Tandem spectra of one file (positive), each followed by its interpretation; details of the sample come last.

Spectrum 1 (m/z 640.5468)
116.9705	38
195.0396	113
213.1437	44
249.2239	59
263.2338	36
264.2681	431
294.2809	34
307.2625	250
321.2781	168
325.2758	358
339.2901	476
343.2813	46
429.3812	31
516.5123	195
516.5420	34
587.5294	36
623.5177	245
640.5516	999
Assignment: Best ion formula, uncertain: C38H74NO6+. This scan alone may not settle the call. RT = 6.1 min

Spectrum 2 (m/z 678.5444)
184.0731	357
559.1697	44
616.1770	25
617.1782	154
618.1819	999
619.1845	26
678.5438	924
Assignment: Best ion formula, uncertain: C37H77NO7P+. RT = 5.9 min

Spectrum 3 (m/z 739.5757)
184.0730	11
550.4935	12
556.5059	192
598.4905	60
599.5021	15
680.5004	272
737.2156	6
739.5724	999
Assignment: Mass differences fit C3H9N to 680.5004. Likely formula C40H81N2O6P ([M+Na]+, ion C40H81N2NaO6P+). Likely class: Sphingolipids. RT = 6.0 min

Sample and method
Source: Homo sapiens
This injection: material: white subcutaneous adipose tissue; method: QTOF positive mode
Data set: Metabolomics Workbench ST000662 - GNPS - Lipidomics of hormone-sensitive lipase variants
